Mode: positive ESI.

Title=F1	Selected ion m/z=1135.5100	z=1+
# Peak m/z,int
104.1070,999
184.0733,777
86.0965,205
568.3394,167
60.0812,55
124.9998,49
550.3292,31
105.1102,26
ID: Low-mass fragments fit 104.1070 C5H14NO+, 86.0965 C5H12N+, 60.0812 C3H10N+. Eluted at 363 s.

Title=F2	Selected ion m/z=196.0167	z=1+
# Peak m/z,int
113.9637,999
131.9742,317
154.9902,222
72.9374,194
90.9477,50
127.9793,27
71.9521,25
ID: Likely inorganic or metal-containing ion. Confidence 0.80. Eluted at 367 s.

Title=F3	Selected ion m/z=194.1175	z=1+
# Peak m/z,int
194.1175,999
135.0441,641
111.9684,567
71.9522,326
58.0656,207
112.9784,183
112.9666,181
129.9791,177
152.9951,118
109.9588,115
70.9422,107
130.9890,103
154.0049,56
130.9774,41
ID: C11H16NO2+; most likely C11H16NO2 as [M]+. No structure assigned. Much of the strong signal is not assigned to this ion. Eluted at 360 s.

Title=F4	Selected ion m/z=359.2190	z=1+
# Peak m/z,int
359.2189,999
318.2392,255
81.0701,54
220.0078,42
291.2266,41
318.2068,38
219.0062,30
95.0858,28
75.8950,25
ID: Best ion formula, uncertain: C20H32NaO4+. This scan alone may not settle the call. Eluted at 368 s.

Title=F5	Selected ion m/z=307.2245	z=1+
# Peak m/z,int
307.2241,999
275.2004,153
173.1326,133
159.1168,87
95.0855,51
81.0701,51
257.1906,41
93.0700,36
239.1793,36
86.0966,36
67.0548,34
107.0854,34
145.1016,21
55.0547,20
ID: Low-mass fragments fit 107.0854 C8H11+, 95.0855 C7H11+, 93.0700 C7H9+, 86.0966 C5H12N+, 81.0701 C6H9+, 67.0548 C5H7+, 55.0547 C4H7+. Eluted at 372 s.

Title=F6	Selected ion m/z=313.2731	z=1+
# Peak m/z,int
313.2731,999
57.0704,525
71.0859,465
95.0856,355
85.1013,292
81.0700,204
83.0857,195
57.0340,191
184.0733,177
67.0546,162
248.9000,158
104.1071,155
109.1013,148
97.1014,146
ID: Low-mass fragments fit 109.1013 C8H13+, 104.1071 C5H14NO+, 97.1014 C7H13+, 95.0856 C7H11+, 85.1013 C6H13+, 83.0857 C6H11+, 81.0700 C6H9+, 71.0859 C5H11+, 67.0546 C5H7+, 57.0704 C4H9+, 57.0340 C3H5O+. Eluted at 366 s.

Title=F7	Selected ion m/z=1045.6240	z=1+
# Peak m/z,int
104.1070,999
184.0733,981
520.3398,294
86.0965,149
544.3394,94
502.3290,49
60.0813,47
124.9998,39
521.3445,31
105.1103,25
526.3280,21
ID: Low-mass fragments fit 104.1070 C5H14NO+, 86.0965 C5H12N+. Eluted at 363 s.

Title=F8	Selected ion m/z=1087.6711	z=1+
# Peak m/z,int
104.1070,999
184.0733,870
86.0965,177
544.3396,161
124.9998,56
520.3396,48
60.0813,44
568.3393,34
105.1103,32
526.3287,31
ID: Best ion formula, uncertain: C56H101N2O14P2+. Confidence 0.59. Eluted at 364 s.
Peaks: 184.0733 C5H15NO4P+; 124.9998 C2H6O4P+; 104.1070 C5H14NO+; 86.0965 C5H12N+; 60.0813 C3H10N+

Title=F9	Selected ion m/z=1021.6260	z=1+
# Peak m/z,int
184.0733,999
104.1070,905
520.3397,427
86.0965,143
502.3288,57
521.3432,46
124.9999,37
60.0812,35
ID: Low-mass fragments fit 104.1070 C5H14NO+, 86.0965 C5H12N+. Eluted at 363 s.

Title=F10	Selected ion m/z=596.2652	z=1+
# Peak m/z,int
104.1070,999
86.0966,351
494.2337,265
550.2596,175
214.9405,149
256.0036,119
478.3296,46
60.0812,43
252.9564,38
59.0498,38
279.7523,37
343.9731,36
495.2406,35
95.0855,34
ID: Precursor loses CH2O2 to 550.2596. Low-mass fragments fit 104.1070 C5H14NO+, 86.0966 C5H12N+. Eluted at 369 s.

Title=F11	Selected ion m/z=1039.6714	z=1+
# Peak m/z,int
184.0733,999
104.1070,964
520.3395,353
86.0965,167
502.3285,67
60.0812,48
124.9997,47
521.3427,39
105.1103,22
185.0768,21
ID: Best ion formula, uncertain: C52H101N2O14P2+. Class: Glycerophospholipids. Confidence 0.84. Eluted at 363 s.
Peaks: 502.3285 C26H49NO6P+; 184.0733 C5H15NO4P+; 124.9997 C2H6O4P+; 104.1070 C5H14NO+; 86.0965 C5H12N+; 60.0812 C3H10N+

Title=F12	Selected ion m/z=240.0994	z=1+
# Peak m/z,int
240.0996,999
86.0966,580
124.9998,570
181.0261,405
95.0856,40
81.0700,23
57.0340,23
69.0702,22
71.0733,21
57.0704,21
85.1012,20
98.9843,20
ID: [M]+ of C8H19NO5P; a weak lead is C[N+](C)(C)CCOP(=O)(O)OCCC=O or something close to it. Class: Organic phosphoric acids and derivatives. Confidence 0.50. Eluted at 367 s.
Peaks: 240.0996 precursor; 181.0261 C5H10O5P+; 124.9998 C2H6O4P+; 95.0856 C7H11+; 86.0966 C5H12N+; 81.0700 C6H9+
Ranked candidates: Glycero-3-phosphocholine, C[N+](C)(C)CCOP(=O)([O-])OCC(O)CO as [M+H-H2O]+, p=0.30; C[N+](C)(C)CCOP(=O)(O)OCCC=O as [M]+, p=0.21; C[N+](C)(C)CCOP(=O)([O-])OCC1CO1 as [M+H]+, p=0.06; 2-oxopropyl 2-(trimethylazaniumyl)ethyl phosphate, CC(=O)COP(=O)([O-])OCC[N+](C)(C)C as [M]+, p=0.06; not listed, p=0.37

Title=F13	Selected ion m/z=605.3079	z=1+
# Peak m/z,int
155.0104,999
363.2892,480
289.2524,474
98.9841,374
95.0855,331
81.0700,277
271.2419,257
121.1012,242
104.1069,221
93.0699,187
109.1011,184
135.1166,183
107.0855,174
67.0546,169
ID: Best ion formula, uncertain: C29H50O11P+. Confidence 0.71. Eluted at 368 s.
Peaks: 363.2892 C23H39O3+; 289.2524 C20H33O+; 271.2419 C20H31+; 155.0104 C3H8O5P+; 135.1166 C10H15+; 121.1012 C9H13+; 109.1011 C8H13+; 107.0855 C8H11+; 98.9841 H4O4P+; 95.0855 C7H11+; 93.0699 C7H9+; 81.0700 C6H9+; 67.0546 C5H7+

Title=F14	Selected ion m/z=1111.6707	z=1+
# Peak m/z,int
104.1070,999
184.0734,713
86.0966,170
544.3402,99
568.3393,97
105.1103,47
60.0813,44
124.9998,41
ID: Low-mass fragments fit 104.1070 C5H14NO+, 86.0966 C5H12N+. Eluted at 365 s.

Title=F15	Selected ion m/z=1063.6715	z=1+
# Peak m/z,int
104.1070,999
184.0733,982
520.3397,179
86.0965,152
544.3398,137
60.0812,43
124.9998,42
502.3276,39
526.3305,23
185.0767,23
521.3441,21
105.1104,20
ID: Low-mass fragments fit 104.1070 C5H14NO+, 86.0965 C5H12N+. Eluted at 364 s.

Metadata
Organism or sample type: Mus musculus
Instrument: Q Exactive
Method: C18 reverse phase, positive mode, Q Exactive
Health: healthy
Treatment: control (no sleep deprivation)
Extract: methanol-water (4:1)
Material: serum
Strain: C57BL/6N
Dataset: ONR Primary - plasma
